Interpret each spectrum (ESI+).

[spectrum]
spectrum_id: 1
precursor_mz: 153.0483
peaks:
55.054(4) = C4H7+ loss of C3H2N2S
59.990(5) = CH2NS+ loss of C6H7N
76.885(5)
79.054(25) = C6H7+ loss of CH2N2S
94.065(100) = C6H8N+ loss of CHNS
107.086(43)
111.081(9)
125.096(67)
135.080(21)
136.022(75) = C7H6NS+ loss of NH3
153.048(92) = C7H9N2S+ (precursor)
[M+H]+ of C7H8N2S; best candidate, uncertain: 1-Phenyl-2-thiourea, NC(=S)Nc1ccccc1. Class: Benzene and substituted derivatives. Retention time: 25 s. Collision energy 30.
Ranked candidates for C7H8N2S [M+H]+: 1-Phenyl-2-thiourea, NC(=S)Nc1ccccc1, p=0.69 | none of these, p=0.31

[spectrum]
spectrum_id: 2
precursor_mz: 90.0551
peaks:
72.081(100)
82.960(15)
Ion formula probably C3H8NO2+. This scan alone may not settle the call. Much of the strong signal is not assigned to this ion. Retention time: 26 s. Collision energy 30.

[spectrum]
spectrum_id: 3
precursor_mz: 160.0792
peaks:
53.039(25) = C4H5+
55.055(4)
61.011(7) = C2H5S+ loss of C5H9NO
65.006(7) = CH5OS+ loss of C6H9N
67.055(12) = C5H7+ loss of C2H7NOS
69.070(15) = C5H9+ loss of C2H5NOS
77.039(9) = C6H5+ loss of CH9NOS
79.054(6) = C6H7+ loss of CH7NOS
95.049(100) = C6H7O+ loss of CH7NS
96.081(50) = C6H10N+ loss of CH4OS
105.045(41)
115.058(7) = C6H11S+ loss of CH3NO
142.996(70)
160.079(35) = C7H14NOS+ (precursor)
[M+H]+ of C7H13NOS; a weak lead is 6-methylsulfinylhexanenitrile, C[S+]([O-])CCCCCC#N or something close to it. Retention time: 26 s. Collision energy 30.
Ranked candidates for C7H13NOS [M+H]+: 6-methylsulfinylhexanenitrile, C[S+]([O-])CCCCCC#N, p=0.37 | 6-(methylthio)hexanenitrile oxide, CSCCCCCC#[N+][O-], p=0.07 | none of these, p=0.56

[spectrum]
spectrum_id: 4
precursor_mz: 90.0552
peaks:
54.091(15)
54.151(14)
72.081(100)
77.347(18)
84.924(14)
The ion is C3H8NO2+. This scan alone may not settle the call. Much of the strong signal is not assigned to this ion. Retention time: 18 s. Collision energy 30.

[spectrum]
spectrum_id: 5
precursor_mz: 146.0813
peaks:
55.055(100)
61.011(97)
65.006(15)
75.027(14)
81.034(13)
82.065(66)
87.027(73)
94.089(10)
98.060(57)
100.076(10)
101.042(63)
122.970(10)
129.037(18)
[M+H]+ of C6H11NO3; a weak lead is N-Isobutyrylglycine, CC(C)C(=O)NCC(=O)O or something close to it. The spectrum may be mixed. Retention time: 27 s. Collision energy 30.

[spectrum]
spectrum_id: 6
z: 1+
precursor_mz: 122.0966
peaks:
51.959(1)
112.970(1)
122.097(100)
The ion is C8H12N+. This scan alone may not settle the call. Retention time: 26 s. Collision energy 30.

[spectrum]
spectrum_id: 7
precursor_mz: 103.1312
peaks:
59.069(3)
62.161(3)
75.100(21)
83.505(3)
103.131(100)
Ion formula probably C6H16N+. The selected precursor is its M+1 isotope peak. Retention time: 29 s. Collision energy 30.

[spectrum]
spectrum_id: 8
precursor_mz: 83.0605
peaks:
55.054(2)
56.050(3) = C3H6N+ loss of HCN
83.061(100) = C4H7N2+ (precursor)
Likely formula C4H6N2 ([M+H]+, ion C4H7N2+). Retention time: 24 s. Collision energy 30.
Ranked candidates for C4H6N2 [M+H]+: Fomepizole, Cc1cn[nH]c1, p=0.19 | 4-methylimidazole, Cc1cnc[nH]1, p=0.05 | N-methylpyrazole, Cn1cccn1, p=0.04 | 5-methyl-1H-pyrazole, Cc1ccn[nH]1, p=0.03 | 1-Methylimidazole, Cn1ccnc1, p=0.03 | none of these, p=0.66

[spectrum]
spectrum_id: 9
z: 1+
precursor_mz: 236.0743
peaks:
55.334(7)
63.668(8)
141.001(32) = C6H5O2S+ loss of C6H9N
185.200(8)
219.048(100) = C12H11O2S+ loss of NH3
219.729(10)
The ion is C12H14NO2S+. Retention time: 23 s. Collision energy 30.

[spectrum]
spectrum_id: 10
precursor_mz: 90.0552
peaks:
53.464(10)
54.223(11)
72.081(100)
The ion is C3H8NO2+. This scan alone may not settle the call. Much of the strong signal is not assigned to this ion. Retention time: 22 s. Collision energy 30.

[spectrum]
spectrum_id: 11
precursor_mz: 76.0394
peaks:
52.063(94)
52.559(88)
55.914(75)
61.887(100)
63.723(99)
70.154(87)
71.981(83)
Ion formula probably C2H6NO2+. Much of the strong signal is not assigned to this ion. Retention time: 24 s. Collision energy 30.

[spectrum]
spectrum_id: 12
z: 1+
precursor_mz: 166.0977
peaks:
120.081(13)
124.087(100) = C6H10N3+ loss of C2H2O
125.071(8) = C6H9N2O+ loss of C2H3N
166.098(40) = C8H12N3O+ (precursor)
Likely formula C8H11N3O ([M+H]+, ion C8H12N3O+). Retention time: 27 s. Collision energy 30.

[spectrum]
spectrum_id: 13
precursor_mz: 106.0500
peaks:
60.045(100) = C2H6NO+ loss of CH2O2
64.928(61)
74.850(3)
83.656(3)
88.039(17) = C3H6NO2+ loss of H2O
102.573(3)
Likely formula C3H7NO3 ([M+H]+, ion C3H8NO3+). Class: Carboxylic acids and derivatives. Retention time: 19 s. Collision energy 30.
Ranked candidates for C3H7NO3 [M+H]+: SERINE, NC(CO)C(=O)O, p=0.41 | none of these, p=0.59

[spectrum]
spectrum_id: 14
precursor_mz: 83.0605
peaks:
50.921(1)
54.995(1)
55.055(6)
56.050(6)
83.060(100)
Likely formula C4H6N2 ([M+H]+, ion C4H7N2+). Retention time: 19 s. Collision energy 30.

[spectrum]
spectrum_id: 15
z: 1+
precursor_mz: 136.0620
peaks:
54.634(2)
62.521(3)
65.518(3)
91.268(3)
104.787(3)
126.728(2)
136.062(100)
The ion is C5H6N5+. This scan alone may not settle the call. Retention time: 18 s. Collision energy 30.

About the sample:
Species: Arabidopsis thaliana
MS platform: Thermo Q Exactive HF hybrid Orbitrap
Sample: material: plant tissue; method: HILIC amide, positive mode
Title: Arabidopsis Nit1 knockout metabolomics
Accession: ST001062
